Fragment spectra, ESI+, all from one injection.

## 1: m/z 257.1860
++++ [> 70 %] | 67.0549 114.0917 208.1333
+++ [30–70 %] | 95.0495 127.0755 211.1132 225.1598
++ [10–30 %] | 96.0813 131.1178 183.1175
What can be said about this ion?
Ion C13H25N2O3+, likely [M+H]+ of C13H24N2O3; structure open. Estimated probability 0.83. Retention time: 200 s.
Annotated peaks: 67.0549 = C5H7+; 95.0495 = C6H7O+; 96.0813 = C6H10N+; 114.0917 = C6H12NO+; 127.0755 = C7H11O2+; 131.1178 = C6H15N2O+; 208.1333 = C12H18NO2+; 225.1598 = C12H21N2O2+

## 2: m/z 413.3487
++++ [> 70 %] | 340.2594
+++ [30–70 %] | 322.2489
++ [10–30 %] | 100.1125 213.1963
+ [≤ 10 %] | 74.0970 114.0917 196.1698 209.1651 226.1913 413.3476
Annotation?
Tentative composition C22H45N4O3+. Retention time: 199 s.

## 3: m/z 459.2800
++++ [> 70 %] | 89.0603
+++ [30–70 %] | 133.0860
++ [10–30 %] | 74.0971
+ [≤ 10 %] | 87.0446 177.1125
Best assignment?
[M+H]+ of C20H42O11, probably decaethylene glycol, OCCOCCOCCOCCOCCOCCOCCOCCOCCOCCO. Estimated probability 0.89. Retention time: 201 s.
Annotated peaks: 87.0446 = C4H7O2+; 89.0603 = C4H9O2+ (*CCOCCO); 133.0860 = C6H13O3+ (*CCOCCOCCO); 177.1125 = C8H17O4+ (*CCOCCOCCOCCO)
Possible structures for C20H42O11 [M+H]+ (probability): decaethylene glycol, OCCOCCOCCOCCOCCOCCOCCOCCOCCOCCO 89%; other 11%

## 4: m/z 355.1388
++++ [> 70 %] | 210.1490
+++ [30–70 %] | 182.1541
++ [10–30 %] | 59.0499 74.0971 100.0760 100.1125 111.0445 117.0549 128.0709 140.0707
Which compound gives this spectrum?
The ion is C17H23O8+. This scan alone may not settle the call. Some main peaks are unassigned, so the spectrum may be mixed. Retention time: 197 s.

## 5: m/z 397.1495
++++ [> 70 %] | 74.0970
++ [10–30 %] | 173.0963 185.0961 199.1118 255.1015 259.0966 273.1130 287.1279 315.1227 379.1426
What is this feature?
Ion C19H25O9+, likely [M+H]+ of C19H24O9; structure open. Estimated probability 0.89. Retention time: 191 s.
Annotated peaks: 173.0963 = C12H13O+; 185.0961 = C13H13O+; 199.1118 = C14H15O+; 255.1015 = C16H15O3+; 259.0966 = C15H15O4+; 273.1130 = C16H17O4+; 287.1279 = C17H19O4+

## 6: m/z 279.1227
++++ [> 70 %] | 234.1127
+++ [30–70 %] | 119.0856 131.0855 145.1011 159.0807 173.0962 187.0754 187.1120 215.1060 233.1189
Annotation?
Neutral losses: CH2O2 to 233.1189. By mass alone: 173.0962 C12H13O+, 159.0807 C11H11O+, 131.0855 C10H11+, 119.0856 C9H11+. Retention time: 196 s.

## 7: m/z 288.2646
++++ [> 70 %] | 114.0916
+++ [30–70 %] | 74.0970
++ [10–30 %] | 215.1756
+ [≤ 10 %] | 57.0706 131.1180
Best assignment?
Tentative formulas, best first: C15H34N3O2+, score 0.78. Top candidate: [M+H]+ of C15H33N3O2. If C15H34N3O2+: main product ions: 215.1756 C11H23N2O2+, 131.1180 C6H15N2O+, 114.0916 C6H12NO+, 74.0970 C4H12N+, 57.0706 C4H9+. Retention time: 200 s.

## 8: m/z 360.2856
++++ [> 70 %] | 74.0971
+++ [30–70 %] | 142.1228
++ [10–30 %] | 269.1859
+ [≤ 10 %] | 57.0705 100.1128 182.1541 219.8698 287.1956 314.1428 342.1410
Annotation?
Ion C18H38N3O4+, likely [M+NH4]+ of C18H34N2O4; structure open. This scan alone may not settle the call. Estimated probability 0.82. Retention time: 193 s.
Annotated peaks: 57.0705 = C4H9+; 74.0971 = C4H12N+; 100.1128 = C6H14N+; 142.1228 = C8H16NO+; 182.1541 = C11H20NO+

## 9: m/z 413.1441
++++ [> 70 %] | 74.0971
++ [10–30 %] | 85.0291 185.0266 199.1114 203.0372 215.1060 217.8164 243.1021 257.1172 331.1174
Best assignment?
Tentative composition C19H25O10+. Some main peaks are unassigned, so the spectrum may be mixed. Retention time: 196 s.

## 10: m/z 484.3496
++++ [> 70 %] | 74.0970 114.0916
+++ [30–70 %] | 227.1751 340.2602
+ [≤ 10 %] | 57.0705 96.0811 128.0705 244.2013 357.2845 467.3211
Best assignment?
Ion C24H46N5O5+, likely [M+H]+ of C24H45N5O5; structure open. This scan alone may not settle the call. Estimated probability 0.87. Retention time: 194 s.
Annotated peaks: 57.0705 = C4H9+; 74.0970 = C4H12N+; 96.0811 = C6H10N+; 114.0916 = C6H12NO+; 128.0705 = C6H10NO2+; 340.2602 = C18H34N3O3+
Possible structures for C24H45N5O5 [M+H]+ (probability): NC(=O)CCCCCNC(=O)CCCCCNC(=O)CCCCCNC(=O)CCCCC(N)=O (in silico) 15%; other 85%

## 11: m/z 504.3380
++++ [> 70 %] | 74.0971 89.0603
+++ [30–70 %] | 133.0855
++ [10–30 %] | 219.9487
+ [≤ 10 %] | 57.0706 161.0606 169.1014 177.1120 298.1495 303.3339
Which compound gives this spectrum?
The ion is C22H50NO11+. This scan alone may not settle the call. Estimated probability 0.95. Retention time: 201 s.
Annotated peaks: 57.0706 = C4H9+; 89.0603 = C4H9O2+; 133.0855 = C6H13O3+; 161.0606 = C10H9O2+; 169.1014 = C13H13+; 177.1120 = C8H17O4+

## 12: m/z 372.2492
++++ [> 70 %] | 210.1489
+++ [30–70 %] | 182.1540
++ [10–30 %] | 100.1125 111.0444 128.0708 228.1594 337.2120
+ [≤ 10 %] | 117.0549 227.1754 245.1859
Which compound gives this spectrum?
Ion C18H34N3O5+, likely [M+H]+ of C18H33N3O5; structure open. Likely class: Fatty Acyls. Estimated probability 0.76. Retention time: 198 s.
Annotated peaks: 100.1125 = C6H14N+; 111.0444 = C6H7O2+; 117.0549 = C5H9O3+; 128.0708 = C6H10NO2+; 182.1540 = C11H20NO+; 210.1489 = C12H20NO2+; 227.1754 = C12H23N2O2+; 228.1594 = C12H22NO3+; 245.1859 = C12H25N2O3+

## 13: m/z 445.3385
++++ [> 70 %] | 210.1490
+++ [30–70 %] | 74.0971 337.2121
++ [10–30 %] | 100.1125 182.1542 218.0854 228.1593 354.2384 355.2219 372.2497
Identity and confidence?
By mass alone: 100.1125 C6H14N+, 74.0971 C4H12N+. Retention time: 198 s.

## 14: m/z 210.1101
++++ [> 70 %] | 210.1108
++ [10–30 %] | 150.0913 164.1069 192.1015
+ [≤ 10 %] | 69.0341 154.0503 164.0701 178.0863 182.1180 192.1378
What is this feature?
The ion is C9H17NNaO3+. Another ion of the same compound would help confirm this. Retention time: 200 s.

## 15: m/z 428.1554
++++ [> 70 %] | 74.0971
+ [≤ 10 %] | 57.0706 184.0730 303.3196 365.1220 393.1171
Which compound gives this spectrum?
Tentative composition C19H26NO10+. Another ion of the same compound would help confirm this. Estimated probability 0.74. Retention time: 188 s.
Annotated peaks: 57.0706 = C4H9+

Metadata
Source given for the study: environmental samples
Mass spectrometer: Q Exactive HF
Preparation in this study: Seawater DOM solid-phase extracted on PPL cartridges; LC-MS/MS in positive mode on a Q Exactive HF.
Material: seawater dissolved organic matter
Setting: incubation experiment E1
Method: LC-MS/MS positive mode, Q Exactive HF
Extract: PPL solid-phase extraction
Title: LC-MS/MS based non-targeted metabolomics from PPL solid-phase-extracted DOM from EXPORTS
